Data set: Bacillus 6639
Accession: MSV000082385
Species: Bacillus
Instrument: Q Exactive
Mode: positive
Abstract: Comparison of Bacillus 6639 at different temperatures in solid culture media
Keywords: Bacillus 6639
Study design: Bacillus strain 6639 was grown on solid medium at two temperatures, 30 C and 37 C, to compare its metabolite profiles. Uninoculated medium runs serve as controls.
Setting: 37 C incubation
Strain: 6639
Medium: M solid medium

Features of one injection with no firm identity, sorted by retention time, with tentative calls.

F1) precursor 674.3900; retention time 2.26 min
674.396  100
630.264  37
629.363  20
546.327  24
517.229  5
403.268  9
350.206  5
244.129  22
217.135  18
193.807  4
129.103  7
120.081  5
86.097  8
Low-mass fragments fit 129.103 C6H13N2O+, 120.081 C8H10N+, 86.097 C5H12N+. Possible markers: 86.097 (leucine or isoleucine immonium). No formula scored well. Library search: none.

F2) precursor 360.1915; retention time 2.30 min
360.192  3 C19H26N3O4+ precursor
263.139  11 C14H19N2O3+ loss of C5H7NO
245.128  47 C14H17N2O2+
217.133  100 C13H17N2O+
120.081  21 C8H10N+
116.070  30 C5H10NO2+
Likely Pro-Phe-Pro, O=C(NC(Cc1ccccc1)C(=O)N1CCCC1C(=O)O)C1CCCN1 or a close isomer (C19H25N3O4, [M+H]+). Likely class: Polypeptides.
Ranked candidates for C19H25N3O4 [M+H]+: Pro-Phe-Pro, O=C(NC(Cc1ccccc1)C(=O)N1CCCC1C(=O)O)C1CCCN1: 0.74 | Phe-Pro-Pro, NC(Cc1ccccc1)C(=O)N1CCCC1C(=O)N1CCCC1C(=O)O: 0.08 | other: 0.18

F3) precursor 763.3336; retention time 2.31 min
763.329  84 C35H51N6O11S+ precursor
699.330  51
492.185  10
428.184  9
425.150  5 C18H25N4O6S+
395.807  5
373.106  8
345.111  36
309.110  23 C15H13N6O2+
276.055  26
274.942  5
246.089  6
245.131  5 C11H21N2O2S+
244.190  6
244.166  100 C11H22N3O3+
226.156  30
217.135  27
214.755  5
212.055  73 C9H10NO5+
184.061  23 C8H10NO4+
147.113  23 C6H15N2O2+
130.087  8 C6H12NO2+
129.102  34 C6H13N2O+
86.097  8 C5H12N+
84.081  30 C5H10N+
Tentative composition C35H51N6O11S+.

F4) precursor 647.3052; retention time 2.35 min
445.208  4
366.167  3
341.183  4
326.172  4
282.144  8 C13H20N3O4+
227.103  3
215.118  3
211.108  11 C10H15N2O3+
203.103  100 C8H15N2O4+
197.129  4 C10H17N2O2+
169.134  3
136.076  77 C8H10NO+
119.049  3
116.071  4
91.054  4
86.097  3
Tentative composition C30H43N6O10+.

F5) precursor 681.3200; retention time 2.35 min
681.322  100 C32H46N6NaO9+ precursor
663.311  2 C32H44N6NaO8+ loss of H2O
635.314  2
552.279  27 C27H39N5NaO6+
534.266  1
511.213  2
506.274  1
455.226  13
453.210  1
437.215  2
409.221  18
382.173  2
315.176  1
314.171  2 C14H24N3O5+
308.158  6
285.122  2
262.153  1
211.106  1 C8H16N2NaO3+
86.097  1 C5H12N+
Tentatively CC(NC(=O)C(N)C(C)C)C(=O)N1CCCC1C(=O)NC(Cc1ccccc1)C(=O)N1CCCC1C(=O)NC(CCC(=O)O)C(=O)O or a related isomer (C32H46N6O9, [M+Na]+).
Ranked candidates for C32H46N6O9 [M+Na]+: CC(NC(=O)C(N)C(C)C)C(=O)N1CCCC1C(=O)NC(Cc1ccccc1)C(=O)N1CCCC1C(=O)NC(CCC(=O)O)C(=O)O: 0.35 | other: 0.65

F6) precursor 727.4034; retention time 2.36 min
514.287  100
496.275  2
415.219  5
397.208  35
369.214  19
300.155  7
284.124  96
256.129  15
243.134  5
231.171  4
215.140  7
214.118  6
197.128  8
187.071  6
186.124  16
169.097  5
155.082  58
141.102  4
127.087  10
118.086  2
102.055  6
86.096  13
Low-mass fragments fit 155.082 C7H11N2O2+, 127.087 C6H11N2O+, 102.055 C4H8NO2+, 86.096 C5H12N+. No formula scored well. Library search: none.

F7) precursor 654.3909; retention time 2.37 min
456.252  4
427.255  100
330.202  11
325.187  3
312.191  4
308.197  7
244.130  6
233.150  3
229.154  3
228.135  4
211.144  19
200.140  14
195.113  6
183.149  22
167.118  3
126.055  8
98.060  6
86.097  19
Low-mass fragments fit 126.055 C6H8NO2+, 98.060 C5H8NO+, 86.097 C5H12N+. Possible markers: 86.097 (leucine or isoleucine immonium). No formula scored well. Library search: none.

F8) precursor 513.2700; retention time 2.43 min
414.163  100 C19H25N3NaO6+ loss of C6H13N
403.993  6
400.186  12 C21H26N3O5+
285.154  6 C10H22N4NaO4+
285.121  12 C14H18N2NaO3+
267.109  22 C11H15N4O4+
229.155  72 C11H21N2O3+
170.043  6 C5H9NNaO4+
155.082  7
136.076  8 C8H10NO+
110.071  39 C5H8N3+
94.941  4
93.085  4
86.097  51 C5H12N+
Ion C25H38N4NaO6+, likely [M+Na]+ of C25H38N4O6; structure open. A better scan would help confirm this.
Ranked candidates for C25H38N4O6 [M+Na]+: tyrosyl-l-valyl-l-prolyl-l-leucine, CC(C)CC(NC(=O)C1CCCN1C(=O)C(NC(=O)C(N)Cc1ccc(O)cc1)C(C)C)C(=O)O: 0.16 | other: 0.84

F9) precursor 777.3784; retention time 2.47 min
777.376  100 C33H54N8NaO12+ precursor
747.370  2
664.288  11
575.316  36
478.229  2
462.233  30
457.218  2
428.218  2 C23H30N3O5+
365.180  14
349.150  3
348.153  6
347.170  6
319.175  7
302.148  2 C14H21N3NaO3+
276.170  2
252.097  8
250.152  2 C11H21N3NaO2+
235.070  2
229.934  2
155.042  2
89.031  1
86.097  2 C5H12N+
84.081  2 C5H10N+
Ion C33H54N8NaO12+, likely [M+Na]+ of C33H54N8O12; structure open.

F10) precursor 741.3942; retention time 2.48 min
741.394  95 C36H53N8O9+ precursor
724.366  4 C36H50N7O9+ loss of NH3
695.270  4
594.325  5 C27H44N7O8+
512.287  36
497.269  5
484.292  40
415.232  3
399.205  4
370.212  3
365.218  27
337.223  49
326.206  4
302.148  9
285.196  11 C18H25N2O+
284.139  11 C16H18N3O2+
268.167  8
257.128  4 C15H17N2O2+
252.134  25 C12H18N3O3+
245.129  18 C14H17N2O2+
240.171  16 C12H22N3O2+
230.136  4 C7H16N7O2+
230.114  100 C9H16N3O4+
230.091  3
229.155  3
217.134  31 C13H17N2O+
213.087  13 C9H13N2O4+
211.145  11 C11H19N2O2+
188.144  16 C13H18N+
183.149  69 C10H19N2O+
155.082  79 C7H11N2O2+
137.071  3
133.061  10 C4H9N2O3+
127.087  21 C6H11N2O+
120.081  28 C8H10N+
86.097  14 C5H12N+
Ion C36H53N8O9+, likely [M+H]+ of C36H52N8O9; structure open.
Ranked candidates for C36H52N8O9 [M+H]+: CCC(C)C(NC(=O)C1CCCN1C(=O)CNC(=O)C1CCCN1C(=O)C(N)Cc1ccccc1)C(=O)N1CCCC1C(=O)NC(CC(N)=O)C(=O)O: 0.47 | other: 0.53

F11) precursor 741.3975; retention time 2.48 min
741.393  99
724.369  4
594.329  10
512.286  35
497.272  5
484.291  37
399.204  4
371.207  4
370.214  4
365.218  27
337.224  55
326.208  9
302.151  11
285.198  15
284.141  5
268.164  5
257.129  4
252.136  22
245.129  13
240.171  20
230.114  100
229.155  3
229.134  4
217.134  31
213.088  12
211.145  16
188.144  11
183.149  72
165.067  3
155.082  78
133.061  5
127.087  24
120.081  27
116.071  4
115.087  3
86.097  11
Low-mass fragments fit 155.082 C7H11N2O2+, 127.087 C6H11N2O+, 120.081 C8H10N+, 86.097 C5H12N+. Possible markers: 120.081 (phenylalanine immonium). Tentative formulas, best first: C41H53N6O7+ 0.23. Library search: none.

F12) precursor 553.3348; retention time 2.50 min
326.207  100 C16H28N3O4+
325.187  3
229.155  67 C11H21N2O3+
228.135  4
200.139  15 C9H18N3O2+
195.113  4
183.113  3
155.118  4
126.055  5 C6H8NO2+
98.060  3
86.097  8 C5H12N+
Tentatively CCC(C)C(NC(=O)C(N)CC(N)=O)C(=O)N1CCCC1C(=O)N1CCCC1C(=O)NC(CC(C)C)C(=O)O or a related isomer (C26H44N6O7, [M+H]+). Likely class: Polypeptides.
Ranked candidates for C26H44N6O7 [M+H]+: CCC(C)C(NC(=O)C(N)CC(N)=O)C(=O)N1CCCC1C(=O)N1CCCC1C(=O)NC(CC(C)C)C(=O)O: 0.30 | CCC(C)C(NC(=O)C1CCCN1C(=O)C1CCCN1C(=O)C(NC(=O)C(N)CC(N)=O)C(C)CC)C(=O)O (in silico): 0.10 | other: 0.60

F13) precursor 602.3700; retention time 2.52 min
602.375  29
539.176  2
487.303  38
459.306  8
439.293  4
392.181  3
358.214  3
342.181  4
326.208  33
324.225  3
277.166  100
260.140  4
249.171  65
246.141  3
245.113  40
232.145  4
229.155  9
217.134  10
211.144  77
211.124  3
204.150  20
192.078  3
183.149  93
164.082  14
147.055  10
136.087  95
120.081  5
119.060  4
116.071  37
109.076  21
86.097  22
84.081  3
Low-mass fragments fit 136.087 C7H10N3+, 120.081 C8H10N+, 116.071 C5H10NO2+, 109.076 C6H9N2+, 86.097 C5H12N+. Possible markers: 86.097 (leucine or isoleucine immonium). No formula scored well. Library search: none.

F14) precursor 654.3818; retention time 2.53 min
427.255  89 C20H35N4O6+
330.201  10
326.207  100 C16H28N3O4+
325.189  2
315.175  2
313.150  2
312.192  5 C15H26N3O4+
308.196  9
244.129  2
233.151  2
229.155  56 C11H21N2O3+
228.135  2
216.098  18 C8H14N3O4+
211.144  17 C11H19N2O2+
200.140  11 C9H18N3O2+
195.113  8 C10H15N2O2+
183.149  21 C10H19N2O+
167.118  3
155.119  2
126.055  13 C6H8NO2+
116.071  2
98.060  9 C5H8NO+
86.097  23 C5H12N+
Tentatively CCC(C)C(NC(=O)C(N)CC(N)=O)C(=O)N1CCCC1C(=O)N1CCCC1C(=O)NC(CC(C)C)C(=O)NC(C(=O)O)C(C)O or a related isomer (C30H51N7O9, [M+H]+). Likely class: Polypeptides.
Ranked candidates for C30H51N7O9 [M+H]+: CCC(C)C(NC(=O)C(N)CC(N)=O)C(=O)N1CCCC1C(=O)N1CCCC1C(=O)NC(CC(C)C)C(=O)NC(C(=O)O)C(C)O: 0.17 | CC(C)CC(NC(=O)C1CCCN1C(=O)C1CCCN1C(=O)C(CC(C)C)NC(=O)C(N)CC(N)=O)C(=O)NC(C(=O)O)C(C)O: 0.06 | other: 0.77

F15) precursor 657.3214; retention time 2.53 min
657.323  100 C30H46N6NaO9+ precursor
649.684  1
639.316  1
613.300  1
595.321  12 C29H44N6NaO6+ loss of CH2O3
556.275  22
527.007  1
510.268  1
496.863  1
482.256  1 C29H32N5O2+
459.221  8
398.210  1 C25H29NNaO2+
387.237  1
362.169  3 C16H25N3NaO5+
344.158  1
336.153  1 C14H23N3NaO5+
326.208  18 C16H28N3O4+
316.164  1
274.153  4 C13H21N3NaO2+
229.155  13 C11H21N2O3+
215.140  1 C10H19N2O3+
213.125  1 C13H18NaO+
211.145  1
201.122  1
183.150  2 C10H19N2O+
171.020  1
126.055  1 C6H8NO2+
121.145  1
98.060  1
86.097  5 C5H12N+
Ion C30H46N6NaO9+, likely [M+Na]+ of C30H46N6O9; structure open.
Ranked candidates for C30H46N6O9 [M+Na]+: CCC(C)C(NC(=O)C1CCCN1C(=O)C1CCC(=O)N1)C(=O)N1CCCC1C(=O)N1CCCC1C(=O)NC(C(=O)O)C(C)O (in silico): 0.07 | CC(C)CC(NC(=O)C1CCCN1C(=O)C1CCC(=O)N1)C(=O)N1CCCC1C(=O)N1CCCC1C(=O)NC(C(=O)O)C(C)O (in silico): 0.05 | other: 0.88

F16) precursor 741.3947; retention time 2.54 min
741.396  83 C36H53N8O9+ precursor
724.369  4 C36H50N7O9+ loss of NH3
594.326  5 C27H44N7O8+
512.286  27
497.275  4
484.292  31
467.274  3
415.219  23
387.240  4
370.212  4
365.220  22
337.223  42
326.208  5
302.151  5 C16H20N3O3+
285.197  12
284.139  4
257.130  4
252.134  22 C12H18N3O3+
245.129  14 C14H17N2O2+
240.172  14
230.114  100 C9H16N3O4+
229.156  5 C11H21N2O3+
228.135  4 C10H18N3O3+
217.134  18 C13H17N2O+
213.087  16 C9H13N2O4+
211.145  11
188.144  14 C13H18N+
183.149  69 C10H19N2O+
165.067  2
155.082  80 C7H11N2O2+
133.062  4
127.087  18 C6H11N2O+
120.081  24 C8H10N+
115.087  3
98.061  3
86.097  21 C5H12N+
Tentative composition C36H53N8O9+.
Ranked candidates for C36H52N8O9 [M+H]+: CCC(C)C(NC(=O)C1CCCN1C(=O)CNC(=O)C1CCCN1C(=O)C(N)Cc1ccccc1)C(=O)N1CCCC1C(=O)NC(CC(N)=O)C(=O)O: 0.30 | other: 0.70
